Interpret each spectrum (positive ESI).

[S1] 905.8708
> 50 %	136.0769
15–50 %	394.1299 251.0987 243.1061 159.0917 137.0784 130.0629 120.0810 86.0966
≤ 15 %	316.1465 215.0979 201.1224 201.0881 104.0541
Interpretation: Small ions: 159.0917 C10H11N2+, 120.0810 C8H10N+, 86.0966 C5H12N+. Possible markers: 159.0917 (tryptophan immonium), 120.0810 (phenylalanine immonium), 86.0966 (leucine or isoleucine immonium). No formula scored well. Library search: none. RT = 327 s

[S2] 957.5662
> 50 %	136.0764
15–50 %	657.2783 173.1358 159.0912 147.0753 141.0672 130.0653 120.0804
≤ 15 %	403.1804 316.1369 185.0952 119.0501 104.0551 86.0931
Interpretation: Small ions: 159.0912 C10H11N2+, 147.0753 C5H11N2O3+, 130.0653 C9H8N+, 120.0804 C8H10N+. Possible markers: 159.0912 (tryptophan immonium), 130.0653 (indole methylene), 120.0804 (phenylalanine immonium). No formula scored well. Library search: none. RT = 329 s

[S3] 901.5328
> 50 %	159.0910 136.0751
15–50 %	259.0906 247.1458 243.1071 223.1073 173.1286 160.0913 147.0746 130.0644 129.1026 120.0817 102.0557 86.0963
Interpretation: Small ions: 159.0910 C10H11N2+, 130.0644 C9H8N+, 129.1026 C6H13N2O+, 86.0963 C5H12N+. Possible markers: 159.0910 (tryptophan immonium), 130.0644 (indole methylene), 86.0963 (leucine or isoleucine immonium). No formula scored well. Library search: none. RT = 331 s

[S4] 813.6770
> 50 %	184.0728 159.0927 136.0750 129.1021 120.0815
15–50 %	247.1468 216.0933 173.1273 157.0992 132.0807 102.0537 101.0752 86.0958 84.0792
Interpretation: Small ions: 132.0807 C9H10N+, 129.1021 C6H13N2O+, 86.0958 C5H12N+. No formula scored well. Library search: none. RT = 333 s

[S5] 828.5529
> 50 %	184.0721
≤ 15 %	828.5412 [precursor] 769.4603 647.4946 645.4917 624.5071 623.5051 185.0748 177.9891 [C4H5NO5P+] 146.9835 [C4H4O4P+] 81.0696 [C6H9+]
Interpretation: Tentative composition C46H80NNaO8P+. Class: Glycerophospholipids. RT = 569 s

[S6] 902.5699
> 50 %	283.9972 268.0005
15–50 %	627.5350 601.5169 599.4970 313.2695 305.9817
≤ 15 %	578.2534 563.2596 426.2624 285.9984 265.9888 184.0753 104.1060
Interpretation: Small ions: 104.1060 C5H14NO+. No formula scored well. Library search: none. RT = 584 s

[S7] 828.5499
> 50 %	184.0730
15–50 %	769.4797 645.4782 146.9822 [C2H5NaO4P+]
≤ 15 %	828.5489 [precursor] 648.5066 647.5032 [C43H67O4+] 646.4916 623.4832 355.0627 300.0527 293.9506 199.1401 129.0732
Interpretation: Tentative composition C46H80NNaO8P+. Class: Glycerophospholipids. RT = 636 s

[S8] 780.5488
> 50 %	184.0729
15–50 %	146.9835 [C4H4O4P+]
≤ 15 %	780.5561 [precursor] 722.4827 597.4846 575.5305 343.0182 304.9696 299.0726 298.0768 185.0764 184.0321
Interpretation: Tentative composition C42H80NNaO8P+. Class: Glycerophospholipids. RT = 672 s

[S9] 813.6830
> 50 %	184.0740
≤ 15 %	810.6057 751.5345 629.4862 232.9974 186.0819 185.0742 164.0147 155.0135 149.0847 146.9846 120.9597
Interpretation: Tentative composition C47H94N2O6P+. This scan alone may not settle the call. RT = 686 s

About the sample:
Acquired on: maXis
Run type: blank
Dataset: Antibiotic Mice Liver data
Tags: Antibiotics, Gavage, Bile acids
MassIVE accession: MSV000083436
